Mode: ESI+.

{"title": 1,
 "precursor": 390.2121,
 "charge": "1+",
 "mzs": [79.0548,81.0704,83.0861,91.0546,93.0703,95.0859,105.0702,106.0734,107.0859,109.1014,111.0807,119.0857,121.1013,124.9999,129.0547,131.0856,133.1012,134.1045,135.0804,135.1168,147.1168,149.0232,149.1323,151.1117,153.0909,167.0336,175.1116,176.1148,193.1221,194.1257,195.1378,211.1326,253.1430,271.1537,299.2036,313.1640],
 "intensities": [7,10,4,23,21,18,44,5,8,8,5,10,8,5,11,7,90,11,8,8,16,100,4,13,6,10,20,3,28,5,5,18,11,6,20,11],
 "annotation": ["C6H7+","C6H9+","C6H11+","C7H7+","C7H9+","C7H11+","C8H9+","","C8H11+","C8H13+","C7H11O+","C9H11+","C9H13+","","C6H9O3+","C10H11+","","","C9H11O+","C10H15+","C11H15+","C8H5O3+","C11H17+","C10H15O+","C9H13O2+","C8H7O4+","C12H15O+","","C12H17O2+","","C12H19O2+","C12H19O3+","C14H21O4+","C14H23O5+","","C16H25O6+"]}
ID: C18H32NO8+; most likely C18H28O8 as [M+NH4]+. No structure assigned. tR 4.3 min.

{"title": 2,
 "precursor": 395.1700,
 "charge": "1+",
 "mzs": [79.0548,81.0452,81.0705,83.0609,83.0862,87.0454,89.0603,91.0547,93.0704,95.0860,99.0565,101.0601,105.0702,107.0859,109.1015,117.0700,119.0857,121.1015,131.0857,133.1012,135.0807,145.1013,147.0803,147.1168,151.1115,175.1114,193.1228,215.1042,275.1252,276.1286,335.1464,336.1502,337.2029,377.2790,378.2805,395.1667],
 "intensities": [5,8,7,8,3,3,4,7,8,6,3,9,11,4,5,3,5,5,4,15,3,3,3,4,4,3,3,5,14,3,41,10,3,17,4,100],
 "annotation": ["C6H7+","","C6H9+","","C6H11+","","C4H9O2+","C7H7+","C7H9+","C7H11+","","C5H9O2+","C8H9+","C8H11+","C8H13+","C9H9+","C9H11+","C9H13+","C10H11+","","C9H11O+","C11H13+","C10H11O+","C11H15+","C10H15O+","C12H15O+","C12H17O2+","C12H16NaO2+","C14H20NaO4+","","C16H24NaO6+","","","","","precursor"]}
ID: C18H28NaO8+; most likely C18H28O8 as [M+Na]+. No structure assigned. tR 4.3 min.

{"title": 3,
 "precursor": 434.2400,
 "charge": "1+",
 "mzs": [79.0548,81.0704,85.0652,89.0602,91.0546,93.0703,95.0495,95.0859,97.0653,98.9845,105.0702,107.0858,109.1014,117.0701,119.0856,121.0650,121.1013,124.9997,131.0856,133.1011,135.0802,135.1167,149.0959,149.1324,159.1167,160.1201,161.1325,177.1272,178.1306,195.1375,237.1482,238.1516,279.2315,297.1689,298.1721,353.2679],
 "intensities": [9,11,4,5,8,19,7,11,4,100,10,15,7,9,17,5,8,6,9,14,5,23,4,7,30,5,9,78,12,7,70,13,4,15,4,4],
 "annotation": ["C6H7+","C6H9+","","C4H9O2+","C7H7+","C7H9+","C6H7O+","C7H11+","","","C8H9+","C8H11+","C8H13+","C9H9+","C9H11+","C8H9O+","C9H13+","","C10H11+","","C9H11O+","C10H15+","C10H13O+","C11H17+","C12H15+","","C12H17+","C12H17O+","","C12H19O2+","C14H21O3+","","C18H31O2+","C16H25O5+","",""]}
ID: C20H36NO9+; most likely C20H32O9 as [M+NH4]+. No structure assigned. tR 4.3 min.

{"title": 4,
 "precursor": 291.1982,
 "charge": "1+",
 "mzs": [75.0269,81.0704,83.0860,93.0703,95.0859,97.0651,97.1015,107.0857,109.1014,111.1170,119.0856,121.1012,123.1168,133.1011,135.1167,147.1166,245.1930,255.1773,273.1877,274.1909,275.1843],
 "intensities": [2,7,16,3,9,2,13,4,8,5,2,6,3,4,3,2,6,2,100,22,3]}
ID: Tentative formulas, best first: C15H31O3S+ (88% of fragment height). If right, neutral C15H30O3S, [M+H]+. Assuming C15H31O3S+: peaks explained: 273.1877 C15H29O2S+, 245.1930 C14H29OS+, 121.1012 C9H13+, 111.1170 C8H15+, 109.1014 C8H13+, 107.0857 C8H11+, 97.1015 C7H13+, 95.0859 C7H11+, 83.0860 C6H11+, 81.0704 C6H9+. Losses from the precursor: H2O to 273.1877. tR 4.4 min.

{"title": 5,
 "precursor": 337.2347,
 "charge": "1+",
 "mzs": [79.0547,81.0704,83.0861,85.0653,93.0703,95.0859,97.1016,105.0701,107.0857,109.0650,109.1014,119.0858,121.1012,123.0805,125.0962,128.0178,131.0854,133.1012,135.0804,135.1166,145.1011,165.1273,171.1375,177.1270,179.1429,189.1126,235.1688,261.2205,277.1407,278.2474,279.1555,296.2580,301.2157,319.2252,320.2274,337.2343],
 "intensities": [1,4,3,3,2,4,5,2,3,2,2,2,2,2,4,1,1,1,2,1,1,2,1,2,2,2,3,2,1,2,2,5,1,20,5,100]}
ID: Tentative formulas, best first: C18H34NaO4+ (88% of fragment height). Losses from the precursor: H2O to 319.2252. By mass alone: 135.1166 C10H15+, 131.0854 C10H11+, 121.1012 C9H13+, 119.0858 C9H11+, 109.1014 C8H13+, 107.0857 C8H11+, 105.0701 C8H9+, 97.1016 C7H13+, 95.0859 C7H11+, 93.0703 C7H9+, 85.0653 C5H9O+, 83.0861 C6H11+, 81.0704 C6H9+, 79.0547 C6H7+. tR 4.5 min.

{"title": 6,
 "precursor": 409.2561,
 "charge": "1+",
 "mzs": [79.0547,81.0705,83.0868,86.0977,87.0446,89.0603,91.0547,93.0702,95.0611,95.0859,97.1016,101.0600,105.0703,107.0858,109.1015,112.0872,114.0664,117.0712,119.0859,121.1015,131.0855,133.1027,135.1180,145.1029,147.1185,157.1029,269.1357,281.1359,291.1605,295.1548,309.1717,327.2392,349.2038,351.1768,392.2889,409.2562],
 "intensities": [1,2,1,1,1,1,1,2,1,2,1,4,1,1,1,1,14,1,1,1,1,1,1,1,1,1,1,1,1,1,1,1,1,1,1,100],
 "annotation": ["C6H7+","C6H9+","","","C4H7O2+","","C7H7+","C7H9+","","C7H11+","C7H13+","C5H9O2+","C8H9+","C8H11+","C8H13+","","","","C9H11+","C9H13+","C10H11+","","C10H15+","","","","C12H22NaO5+","C13H22NaO5+","","","","","","C17H28NaO6+","","precursor"]}
ID: Best ion formula, uncertain: C21H38NaO6+. This ion alone may not settle the call. tR 4.4 min.

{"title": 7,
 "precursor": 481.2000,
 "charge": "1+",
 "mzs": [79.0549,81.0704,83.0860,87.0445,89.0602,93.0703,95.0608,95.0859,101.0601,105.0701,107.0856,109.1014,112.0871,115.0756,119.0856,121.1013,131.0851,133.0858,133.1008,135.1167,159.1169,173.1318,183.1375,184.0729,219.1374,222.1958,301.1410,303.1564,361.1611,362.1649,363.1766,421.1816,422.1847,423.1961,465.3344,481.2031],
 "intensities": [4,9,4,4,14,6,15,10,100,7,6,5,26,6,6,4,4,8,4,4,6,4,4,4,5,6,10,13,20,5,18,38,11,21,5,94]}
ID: Losses from the precursor: C2H4O2 to 421.1816. By mass alone: 159.1169 C12H15+, 119.0856 C9H11+, 109.1014 C8H13+, 107.0856 C8H11+, 105.0701 C8H9+, 101.0601 C5H9O2+, 95.0859 C7H11+, 95.0608 C5H7N2+, 93.0703 C7H9+, 89.0602 C4H9O2+, 81.0704 C6H9+. tR 4.5 min.

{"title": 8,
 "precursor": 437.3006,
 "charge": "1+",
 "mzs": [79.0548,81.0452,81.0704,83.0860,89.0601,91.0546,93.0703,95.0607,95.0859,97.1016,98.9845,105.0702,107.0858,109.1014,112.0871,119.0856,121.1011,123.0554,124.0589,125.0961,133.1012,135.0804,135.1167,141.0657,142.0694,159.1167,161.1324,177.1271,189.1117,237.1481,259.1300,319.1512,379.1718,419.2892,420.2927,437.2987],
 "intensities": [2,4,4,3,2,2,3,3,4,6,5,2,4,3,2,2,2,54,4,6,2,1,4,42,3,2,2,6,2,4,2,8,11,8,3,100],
 "annotation": ["","C4H5N2+","C6H9+","C6H11+","","","C7H9+","C5H7N2+","C7H11+","C7H13+","","C8H9+","C8H11+","C8H13+","","C9H11+","","C6H7N2O+","","C8H13O+","","","C10H15+","C6H9N2O2+","","","","C12H17O+","","C14H21O3+","C11H19N2O5+","","","C24H39N2O4+","","precursor"]}
ID: C24H41N2O5+; most likely C24H40N2O5 as [M+H]+. No structure assigned. tR 4.3 min.

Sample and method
Species: Homo sapiens
Mass spectrometer: Q Exactive
Preparation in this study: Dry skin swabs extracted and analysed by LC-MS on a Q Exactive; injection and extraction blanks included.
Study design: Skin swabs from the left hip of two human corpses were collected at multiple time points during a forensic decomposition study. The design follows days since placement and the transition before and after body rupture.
Clinical group: post rupture
Material: skin swab, left hip (dry swab)
Time: 10 days since placement
Project: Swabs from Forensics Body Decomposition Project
